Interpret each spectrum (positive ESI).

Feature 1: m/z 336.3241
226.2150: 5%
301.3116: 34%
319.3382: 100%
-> Ion formula C22H42NO+; adduct and structure open. A better scan would help confirm this. Much of the strong signal is not assigned to this ion. Elutes at 1979 s.

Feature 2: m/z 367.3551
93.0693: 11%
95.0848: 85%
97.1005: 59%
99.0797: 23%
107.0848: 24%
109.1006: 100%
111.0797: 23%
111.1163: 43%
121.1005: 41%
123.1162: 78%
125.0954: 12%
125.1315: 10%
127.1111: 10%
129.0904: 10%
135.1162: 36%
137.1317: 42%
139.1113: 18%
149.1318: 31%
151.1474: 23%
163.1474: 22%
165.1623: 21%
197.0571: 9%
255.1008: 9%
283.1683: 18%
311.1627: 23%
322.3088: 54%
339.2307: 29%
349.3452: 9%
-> Likely formula C24H46O2 ([M+H]+, ion C24H47O2+). Confidence 0.83. Elutes at 2019 s.
Peak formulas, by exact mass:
m/z 349.3452 C24H45O+
m/z 165.1623 C12H21+
m/z 163.1474 C12H19+
m/z 151.1474 C11H19+
m/z 149.1318 C11H17+
m/z 139.1113 C9H15O+
m/z 137.1317 C10H17+
m/z 135.1162 C10H15+
m/z 129.0904 C7H13O2+
m/z 127.1111 C8H15O+
m/z 125.1315 C9H17+
m/z 125.0954 C8H13O+
m/z 123.1162 C9H15+
m/z 121.1005 C9H13+
m/z 111.1163 C8H15+
m/z 111.0797 C7H11O+
m/z 109.1006 C8H13+
m/z 107.0848 C8H11+
m/z 99.0797 C6H11O+
m/z 97.1005 C7H13+
m/z 95.0848 C7H11+
m/z 93.0693 C7H9+

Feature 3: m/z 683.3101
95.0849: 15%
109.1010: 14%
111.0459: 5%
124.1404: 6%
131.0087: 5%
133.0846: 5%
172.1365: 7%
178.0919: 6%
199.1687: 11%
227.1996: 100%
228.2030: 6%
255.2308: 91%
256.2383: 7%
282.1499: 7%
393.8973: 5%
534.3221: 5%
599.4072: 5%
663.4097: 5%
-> Small ions: 109.1010 C8H13+, 95.0849 C7H11+. No formula scored well. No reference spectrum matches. Elutes at 2010 s.

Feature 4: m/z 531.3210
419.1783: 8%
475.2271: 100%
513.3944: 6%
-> Tentative composition C34H39N6+. A better scan would help confirm this. Much of the strong signal is not assigned to this ion. Elutes at 2014 s.

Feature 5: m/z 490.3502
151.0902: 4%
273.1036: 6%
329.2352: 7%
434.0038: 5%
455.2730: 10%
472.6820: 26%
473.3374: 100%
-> Tentative composition C29H48NO5+. A better scan would help confirm this. Much of the strong signal is not assigned to this ion. Elutes at 1996 s.

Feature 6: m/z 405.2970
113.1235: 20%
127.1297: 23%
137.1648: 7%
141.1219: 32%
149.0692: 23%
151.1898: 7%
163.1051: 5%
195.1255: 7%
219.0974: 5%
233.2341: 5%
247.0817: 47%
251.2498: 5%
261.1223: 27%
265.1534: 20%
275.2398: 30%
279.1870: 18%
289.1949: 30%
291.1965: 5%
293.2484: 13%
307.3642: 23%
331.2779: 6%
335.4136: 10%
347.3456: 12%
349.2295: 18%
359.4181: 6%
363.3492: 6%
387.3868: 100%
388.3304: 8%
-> Ion formula C25H41O4+; adduct and structure open. A better scan would help confirm this. Much of the strong signal is not assigned to this ion. Elutes at 1986 s.

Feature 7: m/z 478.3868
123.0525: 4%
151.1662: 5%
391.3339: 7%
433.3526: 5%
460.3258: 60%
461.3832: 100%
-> Tentative composition C29H52NO4+. Confidence 0.86. Elutes at 2007 s.
Peak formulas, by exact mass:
m/z 461.3832 C29H51NO3+•

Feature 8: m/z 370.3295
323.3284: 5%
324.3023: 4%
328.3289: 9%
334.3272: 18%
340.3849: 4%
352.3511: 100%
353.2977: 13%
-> Tentative composition C22H44NO3+. A better scan would help confirm this. Much of the strong signal is not assigned to this ion. Elutes at 1998 s.

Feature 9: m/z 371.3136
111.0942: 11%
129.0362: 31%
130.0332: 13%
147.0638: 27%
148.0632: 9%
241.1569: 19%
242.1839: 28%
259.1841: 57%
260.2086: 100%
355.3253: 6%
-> Ion formula C22H43O4+; adduct and structure open. A better scan would help confirm this. Much of the strong signal is not assigned to this ion. Elutes at 1991 s.

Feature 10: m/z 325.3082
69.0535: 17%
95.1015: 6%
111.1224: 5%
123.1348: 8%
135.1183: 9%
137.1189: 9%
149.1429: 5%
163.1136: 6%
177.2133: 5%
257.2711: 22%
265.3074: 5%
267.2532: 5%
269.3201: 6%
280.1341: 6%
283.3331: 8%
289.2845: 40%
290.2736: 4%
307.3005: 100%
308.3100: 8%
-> Ion formula C21H41O2+; adduct and structure open. A better scan would help confirm this. Elutes at 2003 s.

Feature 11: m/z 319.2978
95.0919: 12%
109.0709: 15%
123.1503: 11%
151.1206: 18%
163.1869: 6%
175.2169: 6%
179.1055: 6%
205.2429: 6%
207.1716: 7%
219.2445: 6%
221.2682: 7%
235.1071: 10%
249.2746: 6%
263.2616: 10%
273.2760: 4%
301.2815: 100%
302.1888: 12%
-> Ion formula C22H39O+; adduct and structure open. A better scan would help confirm this. Much of the strong signal is not assigned to this ion. Elutes at 1976 s.

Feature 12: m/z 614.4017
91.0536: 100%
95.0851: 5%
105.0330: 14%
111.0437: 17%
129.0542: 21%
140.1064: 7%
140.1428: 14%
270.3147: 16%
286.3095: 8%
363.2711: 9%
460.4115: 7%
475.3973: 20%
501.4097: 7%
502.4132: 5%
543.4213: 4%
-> Small ions: 140.1428 C9H18N+, 140.1064 C8H14NO+, 129.0542 C6H9O3+, 111.0437 C6H7O2+, 95.0851 C7H11+, 91.0536 C7H7+. Possible markers: 91.0536 (benzyl or tropylium). No formula scored well. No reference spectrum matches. Elutes at 1973 s.

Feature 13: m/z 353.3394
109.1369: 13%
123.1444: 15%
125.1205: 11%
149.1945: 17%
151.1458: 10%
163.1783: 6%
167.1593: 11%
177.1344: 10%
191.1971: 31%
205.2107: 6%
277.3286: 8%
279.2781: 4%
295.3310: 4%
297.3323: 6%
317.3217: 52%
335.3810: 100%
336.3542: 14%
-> Ion formula C23H45O2+; adduct and structure open. A better scan would help confirm this. Much of the strong signal is not assigned to this ion. Elutes at 1997 s.

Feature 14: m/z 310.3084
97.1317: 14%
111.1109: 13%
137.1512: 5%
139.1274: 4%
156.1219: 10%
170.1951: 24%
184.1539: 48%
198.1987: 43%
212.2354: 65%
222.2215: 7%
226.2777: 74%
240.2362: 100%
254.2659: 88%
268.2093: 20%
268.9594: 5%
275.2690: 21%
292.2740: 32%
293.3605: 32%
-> Tentative composition C20H40NO+. A better scan would help confirm this. Elutes at 2001 s.

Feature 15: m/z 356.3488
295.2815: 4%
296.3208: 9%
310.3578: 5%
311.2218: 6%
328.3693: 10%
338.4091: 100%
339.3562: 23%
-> Tentative composition C22H46NO2+. A better scan would help confirm this. Much of the strong signal is not assigned to this ion. Elutes at 1989 s.

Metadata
Sample origin: Homo sapiens
Mass spectrometer: LTQ Orbitrap Velos
Sample: material: primary human microvascular endothelial cells; extract: MPLEx chloroform phase (lipids); method: lipidomics, positive mode, HSS T3 column, LTQ Orbitrap Velos; time: 36 h; treatment: icMERS-CoV infection
Title: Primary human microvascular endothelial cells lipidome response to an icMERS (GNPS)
